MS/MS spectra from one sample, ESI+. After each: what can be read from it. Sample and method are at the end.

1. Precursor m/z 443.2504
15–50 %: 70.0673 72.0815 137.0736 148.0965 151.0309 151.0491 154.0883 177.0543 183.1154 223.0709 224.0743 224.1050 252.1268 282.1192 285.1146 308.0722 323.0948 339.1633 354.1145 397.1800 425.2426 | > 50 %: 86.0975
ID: Neutral losses: H2O to 425.2426. Fragments with one fitting formula: 148.0965 C6H14NO3+, 86.0975 C5H12N+, 72.0815 C4H10N+. Often a marker: 86.0975 (leucine or isoleucine immonium); isomers are possible. Eluted at 11.8 min.

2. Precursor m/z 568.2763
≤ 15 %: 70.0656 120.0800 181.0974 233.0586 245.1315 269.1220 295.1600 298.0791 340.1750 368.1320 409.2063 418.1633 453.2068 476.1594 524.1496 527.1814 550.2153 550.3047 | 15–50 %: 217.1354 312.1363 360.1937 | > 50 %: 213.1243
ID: Fragments with one fitting formula: 70.0656 C4H8N+. Eluted at 11.9 min.

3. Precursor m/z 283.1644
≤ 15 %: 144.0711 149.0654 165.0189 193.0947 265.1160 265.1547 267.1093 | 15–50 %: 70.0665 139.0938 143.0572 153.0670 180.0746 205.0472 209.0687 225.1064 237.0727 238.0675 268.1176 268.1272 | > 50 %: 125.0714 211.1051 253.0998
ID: Ion formula probably C14H23N2O4+. Another ion of the same compound would help confirm this. Much of the strong signal is not assigned to this ion. Eluted at 11.9 min.

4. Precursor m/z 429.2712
≤ 15 %: 69.0720 70.0673 72.0817 [C4H10N+] 128.1060 137.0759 183.1171 [C14H15+] 271.1870 316.1955 316.2052 340.2621 [C18H34N3O3+ (C2H3NO3 lost)] 383.1897 | 15–50 %: 116.0695 227.1723 229.1513 296.2050 314.2020 429.2774 | > 50 %: 86.0978 173.1285 [C8H17N2O2+] 199.1820 [C11H23N2O+] 201.1245 [C9H17N2O3+] 203.1385 [C9H19N2O3+]
ID: Likely formula C20H36N4O6 ([M+H]+, ion C20H37N4O6+). Eluted at 11.9 min.

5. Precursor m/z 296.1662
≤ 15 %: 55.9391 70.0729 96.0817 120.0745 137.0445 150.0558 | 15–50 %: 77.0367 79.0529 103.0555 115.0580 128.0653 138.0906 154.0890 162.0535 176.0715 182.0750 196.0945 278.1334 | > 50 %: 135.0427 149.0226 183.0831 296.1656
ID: Fragments with one fitting formula: 103.0555 C8H7+, 96.0817 C6H10N+. Eluted at 11.9 min.

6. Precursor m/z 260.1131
≤ 15 %: 56.0505 [C3H6N+] 84.0827 86.0960 [C5H12N+] 98.0708 103.0592 160.0735 168.1058 176.0707 [C10H10NO2+ (CH8O4 lost)] 190.0899 190.1113 196.0932 204.1377 214.1086 [C10H16NO4+ (CH2O2 lost)] 242.1578 | 15–50 %: 57.0723 85.0652 [C5H9O+] 102.0551 [C4H8NO2+] 148.0626 | > 50 %: 84.0450 [C4H6NO+] 130.0501 [C5H8NO3+]
ID: Likely formula C11H17NO6 ([M+H]+, ion C11H18NO6+). Likely class: Carboxylic acids and derivatives. Eluted at 11.9 min.

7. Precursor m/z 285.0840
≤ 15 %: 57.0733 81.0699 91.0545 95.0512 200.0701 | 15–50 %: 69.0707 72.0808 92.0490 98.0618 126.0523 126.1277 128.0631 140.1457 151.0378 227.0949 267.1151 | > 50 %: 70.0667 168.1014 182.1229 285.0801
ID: Fragments with one fitting formula: 92.0490 C6H6N+, 91.0545 C7H7+, 81.0699 C6H9+, 72.0808 C4H10N+, 69.0707 C5H9+. Eluted at 12.0 min.

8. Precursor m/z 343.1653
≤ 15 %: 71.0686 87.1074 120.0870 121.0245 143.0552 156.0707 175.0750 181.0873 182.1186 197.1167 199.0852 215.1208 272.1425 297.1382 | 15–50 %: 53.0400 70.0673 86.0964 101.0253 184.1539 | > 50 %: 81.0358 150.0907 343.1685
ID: Ion formula probably C19H23N2O4+. Eluted at 12.0 min.

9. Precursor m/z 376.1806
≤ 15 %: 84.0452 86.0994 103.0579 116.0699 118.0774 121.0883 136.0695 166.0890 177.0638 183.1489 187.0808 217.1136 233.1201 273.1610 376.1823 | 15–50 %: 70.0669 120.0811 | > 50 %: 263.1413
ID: Fragments with one fitting formula: 120.0811 C8H10N+, 116.0699 C5H10NO2+. Often a marker: 120.0811 (phenylalanine immonium); isomers are possible. Eluted at 12.0 min.

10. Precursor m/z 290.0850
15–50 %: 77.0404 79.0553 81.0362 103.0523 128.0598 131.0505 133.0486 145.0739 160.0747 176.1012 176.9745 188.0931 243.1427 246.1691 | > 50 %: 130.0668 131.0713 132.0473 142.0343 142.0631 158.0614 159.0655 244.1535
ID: Fragments with one fitting formula: 131.0713 C6H11O3+, 79.0553 C6H7+. Eluted at 12.1 min.

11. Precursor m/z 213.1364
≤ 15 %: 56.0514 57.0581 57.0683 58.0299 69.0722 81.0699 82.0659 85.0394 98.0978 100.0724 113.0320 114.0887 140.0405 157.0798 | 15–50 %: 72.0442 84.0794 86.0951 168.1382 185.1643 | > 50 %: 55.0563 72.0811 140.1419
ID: Fragments with one fitting formula: 82.0659 C5H8N+, 81.0699 C6H9+, 72.0811 C4H10N+, 72.0442 C3H6NO+, 58.0299 C2H4NO+. Eluted at 12.1 min.

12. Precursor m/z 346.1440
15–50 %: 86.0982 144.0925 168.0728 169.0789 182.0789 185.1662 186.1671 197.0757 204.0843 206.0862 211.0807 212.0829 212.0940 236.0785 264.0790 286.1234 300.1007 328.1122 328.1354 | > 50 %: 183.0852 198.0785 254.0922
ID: Neutral losses: H2O to 328.1354, C2H4O2 to 286.1234. Eluted at 12.1 min.

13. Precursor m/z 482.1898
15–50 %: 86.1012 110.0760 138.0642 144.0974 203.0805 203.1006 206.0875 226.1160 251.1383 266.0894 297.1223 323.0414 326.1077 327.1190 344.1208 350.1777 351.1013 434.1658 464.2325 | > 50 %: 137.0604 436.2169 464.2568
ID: Unknown. Eluted at 12.1 min.

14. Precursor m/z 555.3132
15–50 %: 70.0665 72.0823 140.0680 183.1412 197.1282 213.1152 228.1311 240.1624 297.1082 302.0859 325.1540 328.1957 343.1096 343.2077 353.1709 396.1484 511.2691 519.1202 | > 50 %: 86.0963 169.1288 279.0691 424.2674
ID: Fragments with one fitting formula: 86.0963 C5H12N+. Often a marker: 86.0963 (leucine or isoleucine immonium); isomers are possible. Eluted at 12.1 min.

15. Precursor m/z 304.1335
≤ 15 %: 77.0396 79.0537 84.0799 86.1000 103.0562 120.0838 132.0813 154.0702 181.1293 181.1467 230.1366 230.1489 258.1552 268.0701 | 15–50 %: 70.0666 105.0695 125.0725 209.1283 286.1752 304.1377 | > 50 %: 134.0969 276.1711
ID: Fragments with one fitting formula: 134.0969 C9H12N+, 132.0813 C9H10N+, 105.0695 C8H9+, 84.0799 C5H10N+, 79.0537 C6H7+. Eluted at 12.1 min.

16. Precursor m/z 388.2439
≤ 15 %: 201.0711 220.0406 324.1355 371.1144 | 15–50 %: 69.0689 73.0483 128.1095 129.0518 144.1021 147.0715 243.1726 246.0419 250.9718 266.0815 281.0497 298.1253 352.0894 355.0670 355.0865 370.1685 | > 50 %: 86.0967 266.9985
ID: Fragments with one fitting formula: 86.0967 C5H12N+, 69.0689 C5H9+. Often a marker: 86.0967 (leucine or isoleucine immonium); isomers are possible. Eluted at 12.1 min.

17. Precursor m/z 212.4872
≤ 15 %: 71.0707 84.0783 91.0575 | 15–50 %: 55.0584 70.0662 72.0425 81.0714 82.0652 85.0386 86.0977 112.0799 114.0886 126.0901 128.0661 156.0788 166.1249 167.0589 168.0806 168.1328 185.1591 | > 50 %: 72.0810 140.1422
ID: No annotation. Eluted at 12.2 min.

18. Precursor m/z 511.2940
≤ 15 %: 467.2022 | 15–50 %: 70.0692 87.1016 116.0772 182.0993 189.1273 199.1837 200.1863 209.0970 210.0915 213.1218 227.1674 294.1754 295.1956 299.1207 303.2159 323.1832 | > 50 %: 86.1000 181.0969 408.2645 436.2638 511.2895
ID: Likely formula C24H39N5O7 ([M+H]+, ion C24H40N5O7+). Likely class: Polypeptides. The selected precursor is its M+1 isotope peak. Eluted at 12.2 min.

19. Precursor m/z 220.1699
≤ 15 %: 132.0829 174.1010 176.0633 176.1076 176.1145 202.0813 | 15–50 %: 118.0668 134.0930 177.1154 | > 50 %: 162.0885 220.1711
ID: Ion formula probably C14H22NO+. Much of the strong signal is not assigned to this ion. Eluted at 12.2 min.

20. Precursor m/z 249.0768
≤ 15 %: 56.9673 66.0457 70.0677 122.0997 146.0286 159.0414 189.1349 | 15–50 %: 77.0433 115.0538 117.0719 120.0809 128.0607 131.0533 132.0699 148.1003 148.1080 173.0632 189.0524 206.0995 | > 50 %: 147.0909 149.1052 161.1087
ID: Fragments with one fitting formula: 115.0538 C9H7+. Eluted at 12.2 min.

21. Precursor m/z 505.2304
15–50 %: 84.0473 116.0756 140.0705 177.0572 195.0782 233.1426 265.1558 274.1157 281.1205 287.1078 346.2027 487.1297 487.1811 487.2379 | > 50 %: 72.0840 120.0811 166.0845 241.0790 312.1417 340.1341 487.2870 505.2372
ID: Fragments with one fitting formula: 120.0811 C8H10N+. Often a marker: 120.0811 (phenylalanine immonium); isomers are possible. Eluted at 12.2 min.

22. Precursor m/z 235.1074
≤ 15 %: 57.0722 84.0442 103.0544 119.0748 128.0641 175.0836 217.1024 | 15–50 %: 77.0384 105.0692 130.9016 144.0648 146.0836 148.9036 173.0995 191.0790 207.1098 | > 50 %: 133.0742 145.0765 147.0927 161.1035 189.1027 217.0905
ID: Neutral losses: CH2O2 to 189.1027. Fragments with one fitting formula: 77.0384 C6H5+. Eluted at 12.2 min.

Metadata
Source given for the study: vinegar
Mass spectrometer: Agilent 5977B,  TripleTOF5600
Sample: material: commercial vinegar
Title: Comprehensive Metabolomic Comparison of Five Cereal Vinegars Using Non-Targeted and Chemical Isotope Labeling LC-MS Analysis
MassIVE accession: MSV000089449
